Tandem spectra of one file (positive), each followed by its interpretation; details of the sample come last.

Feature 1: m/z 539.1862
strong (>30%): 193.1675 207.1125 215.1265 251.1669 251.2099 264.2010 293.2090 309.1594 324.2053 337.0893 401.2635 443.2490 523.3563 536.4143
Best ion formula, uncertain: C27H32NaO10+. Another ion of the same compound would help confirm this. Retention time: 5.9 min.

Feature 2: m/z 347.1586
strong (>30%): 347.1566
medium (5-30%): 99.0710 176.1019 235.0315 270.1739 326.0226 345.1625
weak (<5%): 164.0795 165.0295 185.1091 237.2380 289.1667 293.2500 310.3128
Best ion formula, uncertain: C14H29NaO6P+. Another ion of the same compound would help confirm this. Retention time: 5.9 min.

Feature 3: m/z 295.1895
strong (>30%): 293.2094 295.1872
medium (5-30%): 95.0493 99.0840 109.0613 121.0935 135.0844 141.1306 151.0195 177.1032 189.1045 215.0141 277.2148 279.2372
Best ion formula, uncertain: C17H27O4+. Retention time: 5.9 min.

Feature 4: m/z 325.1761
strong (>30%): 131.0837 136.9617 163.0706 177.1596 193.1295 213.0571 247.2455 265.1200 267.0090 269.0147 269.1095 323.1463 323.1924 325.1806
Best ion formula, uncertain: C14H30O6P+. A better scan would help confirm this. Some main peaks are unassigned, so the spectrum may be mixed. Retention time: 5.9 min.

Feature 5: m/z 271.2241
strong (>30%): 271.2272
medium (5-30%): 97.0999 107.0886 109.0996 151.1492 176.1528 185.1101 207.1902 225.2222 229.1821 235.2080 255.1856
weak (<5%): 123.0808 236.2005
Best ion formula, uncertain: C16H31O3+. A better scan would help confirm this. Retention time: 5.9 min.

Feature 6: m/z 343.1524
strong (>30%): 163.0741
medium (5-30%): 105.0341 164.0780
[M+H]+ of C20H22O5; best candidate, uncertain: Di(propylene glycol) dibenzoate, CC(COCC(C)OC(=O)c1ccccc1)OC(=O)c1ccccc1. Estimated probability 0.61. Retention time: 5.9 min.
Ranked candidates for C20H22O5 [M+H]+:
  Di(propylene glycol) dibenzoate, CC(COCC(C)OC(=O)c1ccccc1)OC(=O)c1ccccc1: 0.61
  2-(2-benzoyloxypropoxy)propyl benzoate, CC(COC(=O)c1ccccc1)OCC(C)OC(=O)c1ccccc1: 0.11
  3-(3-benzoyloxypropoxy)propyl benzoate, O=C(OCCCOCCCOC(=O)c1ccccc1)c1ccccc1: 0.10
  2-(1-benzoyloxypropan-2-yloxy)propyl benzoate, CC(COC(=O)c1ccccc1)OC(C)COC(=O)c1ccccc1: 0.09
  other: 0.09
Peaks:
  105.0341 = C7H5O+
  163.0741 = C10H11O2+ (C10H12O3 lost)

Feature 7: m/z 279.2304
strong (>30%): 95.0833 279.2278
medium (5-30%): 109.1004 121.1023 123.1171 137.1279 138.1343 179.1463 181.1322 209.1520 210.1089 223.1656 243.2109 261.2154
Neutral losses: 2 H2O to 243.2109. By mass alone: 121.1023 C9H13+. No formula scored well. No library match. Retention time: 5.9 min.

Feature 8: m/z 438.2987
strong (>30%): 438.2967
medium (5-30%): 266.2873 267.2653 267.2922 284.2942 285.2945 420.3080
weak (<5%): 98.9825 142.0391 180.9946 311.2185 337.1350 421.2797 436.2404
Tentatively the lipid LPE O-16:1 (C21H44NO6P, [M+H]+). A better scan would help confirm this. Estimated probability 0.52. Retention time: 5.9 min.
Peaks:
  98.9825 = H4O4P+
  266.2873 = C18H36N+ (C3H9O6P lost)
  284.2942 = C18H38NO+ (C3H7O5P lost)
  438.2967 = C21H45NO6P+ precursor

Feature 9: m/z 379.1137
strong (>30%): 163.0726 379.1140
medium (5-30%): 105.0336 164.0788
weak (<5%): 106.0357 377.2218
Best ion formula, uncertain: C20H20NaO6+. A better scan would help confirm this. Estimated probability 0.77. Retention time: 6.0 min.
Peaks:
  105.0336 = C7H5O+
  163.0726 = C8H12NaO2+
  379.1140 = C20H20NaO6+ precursor

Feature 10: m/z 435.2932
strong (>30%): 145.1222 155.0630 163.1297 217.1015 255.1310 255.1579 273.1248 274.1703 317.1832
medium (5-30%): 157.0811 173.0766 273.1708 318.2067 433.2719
Best ion formula, uncertain: C22H43O8+. Some main peaks are unassigned, so the spectrum may be mixed. Retention time: 6.0 min.

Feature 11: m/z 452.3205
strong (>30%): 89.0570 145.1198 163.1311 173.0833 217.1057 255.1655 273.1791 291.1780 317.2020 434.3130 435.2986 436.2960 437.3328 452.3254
Best ion formula, uncertain: C22H46NO8+. Another ion of the same compound would help confirm this. Retention time: 6.0 min.

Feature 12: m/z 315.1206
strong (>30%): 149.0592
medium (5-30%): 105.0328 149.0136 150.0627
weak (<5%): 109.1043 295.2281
[M+H]+ of C18H18O5, probably Diethylene glycol dibenzoate, O=C(OCCOCCOC(=O)c1ccccc1)c1ccccc1. A better scan would help confirm this. Estimated probability 0.87. Retention time: 6.0 min.
Ranked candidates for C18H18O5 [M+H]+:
  Diethylene glycol dibenzoate, O=C(OCCOCCOC(=O)c1ccccc1)c1ccccc1: 0.87
  other: 0.13
Peaks:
  105.0328 = C7H5O+ benzoyl
  149.0592 = C9H9O2+ (piece *CCOC(=O)c1ccccc1)

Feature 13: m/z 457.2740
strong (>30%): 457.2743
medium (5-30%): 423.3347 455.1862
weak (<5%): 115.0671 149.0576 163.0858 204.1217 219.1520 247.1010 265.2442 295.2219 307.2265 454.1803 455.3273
Best ion formula, uncertain: C22H42NaO8+. Another ion of the same compound would help confirm this. Retention time: 6.0 min.

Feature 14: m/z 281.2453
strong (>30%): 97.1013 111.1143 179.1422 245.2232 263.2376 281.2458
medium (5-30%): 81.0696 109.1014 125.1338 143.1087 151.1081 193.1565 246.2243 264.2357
The ion is C18H33O2+. Retention time: 6.0 min.

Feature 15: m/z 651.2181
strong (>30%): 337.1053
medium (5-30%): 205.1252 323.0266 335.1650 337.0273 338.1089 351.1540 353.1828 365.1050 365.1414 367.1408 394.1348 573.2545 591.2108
The ion is C36H36NaO10+. A better scan would help confirm this. Estimated probability 0.95. Retention time: 6.1 min.
Peaks:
  351.1540 = C20H24NaO4+
  365.1050 = C21H17O6+
  367.1408 = C18H23O8+

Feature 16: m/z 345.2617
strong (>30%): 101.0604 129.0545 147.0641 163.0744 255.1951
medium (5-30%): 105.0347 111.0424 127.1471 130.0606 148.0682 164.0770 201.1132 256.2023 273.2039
Tentatively 1-O-decyl 6-O-(2-methoxyethyl) hexanedioate, CCCCCCCCCCOC(=O)CCCCC(=O)OCCOC or a related isomer (C19H36O5, [M+H]+). Estimated probability 0.51. Retention time: 6.2 min.
Peaks:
  101.0604 = C5H9O2+
  105.0347 = C7H5O+
  111.0424 = C6H7O2+
  127.1471 = C9H19+
  129.0545 = C6H9O3+
  147.0641 = C6H11O4+ (C13H26O lost)
  163.0744 = C10H11O2+ (C9H26O3 lost)
  201.1132 = C10H17O4+ (C9H20O lost)
  255.1951 = C15H27O3+ (C4H10O2 lost)
  273.2039 = C15H29O4+ (C4H8O lost)

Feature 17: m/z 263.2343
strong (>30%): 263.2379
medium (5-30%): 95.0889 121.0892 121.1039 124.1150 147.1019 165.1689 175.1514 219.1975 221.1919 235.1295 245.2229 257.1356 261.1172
The ion is C18H31O+. A better scan would help confirm this. Retention time: 6.2 min.

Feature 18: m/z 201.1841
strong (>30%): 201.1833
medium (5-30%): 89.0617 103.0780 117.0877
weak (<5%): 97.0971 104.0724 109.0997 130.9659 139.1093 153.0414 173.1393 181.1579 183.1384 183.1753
Best ion formula, uncertain: C12H25O2+. Retention time: 6.3 min.

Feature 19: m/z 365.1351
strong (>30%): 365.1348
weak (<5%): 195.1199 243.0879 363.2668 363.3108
The ion is C20H22NaO5+. Another ion of the same compound would help confirm this. Retention time: 6.3 min.

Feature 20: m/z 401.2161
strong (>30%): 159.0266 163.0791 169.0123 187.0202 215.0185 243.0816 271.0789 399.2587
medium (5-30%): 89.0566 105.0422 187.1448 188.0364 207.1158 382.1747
Best ion formula, uncertain: C20H33O8+. A better scan would help confirm this. Some main peaks are unassigned, so the spectrum may be mixed. Retention time: 6.3 min.

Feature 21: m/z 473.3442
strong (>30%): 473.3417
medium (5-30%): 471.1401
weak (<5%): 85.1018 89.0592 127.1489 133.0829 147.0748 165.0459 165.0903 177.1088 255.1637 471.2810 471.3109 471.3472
Best ion formula, uncertain: C26H49O7+. A better scan would help confirm this. Retention time: 6.3 min.

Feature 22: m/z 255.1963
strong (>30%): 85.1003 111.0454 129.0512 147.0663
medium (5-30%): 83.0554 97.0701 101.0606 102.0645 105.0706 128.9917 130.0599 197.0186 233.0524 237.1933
By mass alone: 85.1003 C6H13+. No formula scored well. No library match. Retention time: 6.3 min.

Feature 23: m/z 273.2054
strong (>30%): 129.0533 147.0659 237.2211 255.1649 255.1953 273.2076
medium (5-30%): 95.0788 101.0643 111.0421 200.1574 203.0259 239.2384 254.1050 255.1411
C15H29O4+; most likely C15H28O4 as [M+H]+. No structure assigned. Retention time: 6.3 min.

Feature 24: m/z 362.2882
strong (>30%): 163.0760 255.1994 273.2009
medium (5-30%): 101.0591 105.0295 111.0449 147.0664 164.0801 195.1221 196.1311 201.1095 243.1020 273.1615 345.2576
Best ion formula, uncertain: C19H40NO5+. Another ion of the same compound would help confirm this. Some main peaks are unassigned, so the spectrum may be mixed. Retention time: 6.3 min.

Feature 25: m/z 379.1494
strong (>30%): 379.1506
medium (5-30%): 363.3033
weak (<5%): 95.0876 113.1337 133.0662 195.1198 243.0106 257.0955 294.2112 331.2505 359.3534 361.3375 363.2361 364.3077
Best ion formula, uncertain: C21H24NaO5+. Another ion of the same compound would help confirm this. Retention time: 6.4 min.

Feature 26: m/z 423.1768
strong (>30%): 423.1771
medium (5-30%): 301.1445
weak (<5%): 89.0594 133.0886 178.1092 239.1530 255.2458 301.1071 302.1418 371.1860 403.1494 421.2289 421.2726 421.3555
The ion is C23H28NaO6+. A better scan would help confirm this. Retention time: 6.5 min.

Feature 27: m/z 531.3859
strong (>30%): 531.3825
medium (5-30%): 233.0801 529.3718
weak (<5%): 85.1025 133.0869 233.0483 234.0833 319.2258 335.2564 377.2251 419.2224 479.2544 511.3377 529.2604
Best ion formula, uncertain: C27H56NaO8+. Another ion of the same compound would help confirm this. Retention time: 6.5 min.

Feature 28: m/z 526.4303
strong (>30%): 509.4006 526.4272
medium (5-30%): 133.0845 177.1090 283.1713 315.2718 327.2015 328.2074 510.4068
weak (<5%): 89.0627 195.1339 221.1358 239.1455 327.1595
C27H60NO8+; most likely C27H56O8 as [M+NH4]+. No structure assigned. A better scan would help confirm this. Estimated probability 0.85. Retention time: 6.6 min.
Ranked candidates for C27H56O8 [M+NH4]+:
  CCCCCCCCCCCCCOCCOCCOCCOCCOCCOCCOCCO: 0.18
  CC(C)CCCCCCCCCCOCCOCCOCCOCCOCCOCCOCCO: 0.13
  other: 0.69
Peaks:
  327.2015 = C14H31O8+ (C13H29N lost)
  509.4006 = C27H57O8+ (NH3 lost)
  526.4272 = C27H60NO8+ precursor

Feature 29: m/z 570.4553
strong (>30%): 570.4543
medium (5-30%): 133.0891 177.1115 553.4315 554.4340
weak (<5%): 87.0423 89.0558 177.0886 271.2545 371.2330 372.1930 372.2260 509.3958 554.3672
Best ion formula, uncertain: C29H64NO9+. Another ion of the same compound would help confirm this. Estimated probability 0.75. Retention time: 6.6 min.
Peaks:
  177.1115 = C8H17O4+
  372.2260 = C15H34NO9+ (C14H30 lost)
  553.4315 = C29H61O9+ (NH3 lost)
  570.4543 = C29H64NO9+ precursor

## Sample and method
Species: Homo sapiens
Mass spectrometer: maXis
Study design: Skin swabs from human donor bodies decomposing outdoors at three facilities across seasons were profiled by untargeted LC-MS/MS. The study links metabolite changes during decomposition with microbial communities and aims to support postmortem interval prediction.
Extract: 80% methanol
Material: skin swab
Method: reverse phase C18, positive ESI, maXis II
Clinical group: deceased
Treatment: decomposition of donor body outdoors
Data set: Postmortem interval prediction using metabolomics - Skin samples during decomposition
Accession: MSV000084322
